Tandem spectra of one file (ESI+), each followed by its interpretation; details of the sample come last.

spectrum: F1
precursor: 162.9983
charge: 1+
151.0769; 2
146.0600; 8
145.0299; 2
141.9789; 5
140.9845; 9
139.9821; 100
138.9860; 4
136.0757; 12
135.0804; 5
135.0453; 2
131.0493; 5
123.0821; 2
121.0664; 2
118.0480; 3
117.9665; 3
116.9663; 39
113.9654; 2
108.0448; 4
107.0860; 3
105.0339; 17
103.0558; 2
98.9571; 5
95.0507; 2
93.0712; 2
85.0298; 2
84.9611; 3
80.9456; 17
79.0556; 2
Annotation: Reads as inorganic or metal-containing ion. (p = 0.80). tR 0.9 min.

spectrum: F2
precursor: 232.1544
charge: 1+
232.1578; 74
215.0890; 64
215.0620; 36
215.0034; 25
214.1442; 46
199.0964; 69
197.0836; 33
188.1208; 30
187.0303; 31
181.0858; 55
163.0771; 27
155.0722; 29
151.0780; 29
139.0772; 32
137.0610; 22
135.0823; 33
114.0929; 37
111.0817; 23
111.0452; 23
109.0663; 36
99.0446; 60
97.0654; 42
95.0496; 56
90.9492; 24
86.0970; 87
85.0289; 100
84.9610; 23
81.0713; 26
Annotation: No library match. Ranked ion formulas (unconfirmed): C11H22NO4+ (score 0.72, explains 36%). If right, neutral C11H21NO4, [M+H]+. Assuming C11H22NO4+: assigned ions: 214.1442 C11H20NO3+, 99.0446 C5H7O2+, 97.0654 C6H9O+, 95.0496 C6H7O+, 86.0970 C5H12N+, 85.0289 C4H5O2+. Neutral losses: H2O to 214.1442, C6H10O4 to 86.0970. tR 0.8 min.

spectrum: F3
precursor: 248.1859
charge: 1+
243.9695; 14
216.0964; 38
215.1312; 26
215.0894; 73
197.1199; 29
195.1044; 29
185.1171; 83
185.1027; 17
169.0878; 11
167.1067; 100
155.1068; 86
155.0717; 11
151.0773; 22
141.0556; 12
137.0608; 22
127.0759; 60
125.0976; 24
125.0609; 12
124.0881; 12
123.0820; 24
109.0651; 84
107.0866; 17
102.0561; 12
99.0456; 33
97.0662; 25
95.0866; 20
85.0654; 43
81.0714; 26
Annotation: C12H26NO4+; most likely C12H22O4 as [M+NH4]+. No structure assigned. tR 0.8 min.

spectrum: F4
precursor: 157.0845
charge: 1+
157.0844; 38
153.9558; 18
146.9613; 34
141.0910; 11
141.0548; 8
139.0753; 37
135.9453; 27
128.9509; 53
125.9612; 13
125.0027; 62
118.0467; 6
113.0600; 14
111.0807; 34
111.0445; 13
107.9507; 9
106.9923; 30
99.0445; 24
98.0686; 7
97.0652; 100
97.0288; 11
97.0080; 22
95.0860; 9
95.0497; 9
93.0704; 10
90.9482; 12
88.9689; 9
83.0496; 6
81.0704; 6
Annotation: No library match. Formula: undetermined. Fragments with one fitting formula: 141.0910 C8H13O2+, 141.0548 C7H9O3+, 113.0600 C6H9O2+, 111.0807 C7H11O+, 111.0445 C6H7O2+, 99.0445 C5H7O2+, 97.0652 C6H9O+, 97.0288 C5H5O2+, 95.0860 C7H11+, 95.0497 C6H7O+, 93.0704 C7H9+, 83.0496 C5H7O+. tR 0.9 min.

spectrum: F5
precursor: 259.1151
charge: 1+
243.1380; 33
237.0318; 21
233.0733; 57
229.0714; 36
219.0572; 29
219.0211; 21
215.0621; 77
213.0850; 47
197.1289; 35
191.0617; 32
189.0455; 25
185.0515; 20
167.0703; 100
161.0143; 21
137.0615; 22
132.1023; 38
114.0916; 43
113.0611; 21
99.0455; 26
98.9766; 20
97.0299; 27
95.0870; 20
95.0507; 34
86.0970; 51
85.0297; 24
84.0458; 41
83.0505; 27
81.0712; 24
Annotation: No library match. Formula: undetermined. Fragments with one fitting formula: 114.0916 C6H12NO+. tR 0.7 min.

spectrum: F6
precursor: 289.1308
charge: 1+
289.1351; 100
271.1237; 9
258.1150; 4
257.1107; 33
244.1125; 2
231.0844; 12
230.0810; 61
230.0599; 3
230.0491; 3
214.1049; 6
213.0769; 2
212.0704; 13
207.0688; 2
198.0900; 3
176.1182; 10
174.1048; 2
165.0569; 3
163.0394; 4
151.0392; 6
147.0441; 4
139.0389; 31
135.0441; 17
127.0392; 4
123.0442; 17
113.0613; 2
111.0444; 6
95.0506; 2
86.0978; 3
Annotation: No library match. Formula: undetermined. Fragments with one fitting formula: 127.0392 C6H7O3+, 123.0442 C7H7O2+, 111.0444 C6H7O2+. tR 0.7 min.

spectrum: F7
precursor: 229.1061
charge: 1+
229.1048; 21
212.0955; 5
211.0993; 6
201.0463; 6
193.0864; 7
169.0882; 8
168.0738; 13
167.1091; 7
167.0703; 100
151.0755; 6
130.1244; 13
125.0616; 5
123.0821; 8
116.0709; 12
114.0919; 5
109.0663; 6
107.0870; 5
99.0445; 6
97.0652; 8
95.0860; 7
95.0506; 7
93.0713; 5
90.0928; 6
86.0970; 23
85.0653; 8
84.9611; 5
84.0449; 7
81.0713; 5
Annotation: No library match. Formula: undetermined. Fragments with one fitting formula: 99.0445 C5H7O2+, 97.0652 C6H9O+, 95.0860 C7H11+, 86.0970 C5H12N+, 85.0653 C5H9O+, 84.0449 C4H6NO+. Commonly read as 86.0970 (leucine or isoleucine immonium), though other structures fit. tR 0.8 min.

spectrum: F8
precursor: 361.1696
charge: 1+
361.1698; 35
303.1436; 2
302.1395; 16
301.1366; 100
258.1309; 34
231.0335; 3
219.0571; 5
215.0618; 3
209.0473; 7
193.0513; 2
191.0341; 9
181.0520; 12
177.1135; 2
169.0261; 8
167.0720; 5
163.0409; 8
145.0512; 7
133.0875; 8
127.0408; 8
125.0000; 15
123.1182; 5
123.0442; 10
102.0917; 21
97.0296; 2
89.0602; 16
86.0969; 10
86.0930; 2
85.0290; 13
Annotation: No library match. Formula: undetermined. Fragments with one fitting formula: 123.0442 C7H7O2+, 102.0917 C5H12NO+, 89.0602 C4H9O2+, 86.0969 C5H12N+, 85.0290 C4H5O2+. Commonly read as 89.0602 (polyethylene glycol unit), though other structures fit. tR 0.8 min.

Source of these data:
Listed for the study as a whole: Homo sapiens, environmental samples
Acquired on: Orbitrap (Q-Exactive)
Study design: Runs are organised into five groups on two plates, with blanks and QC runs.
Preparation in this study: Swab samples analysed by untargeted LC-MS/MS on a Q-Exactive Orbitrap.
Material: swab
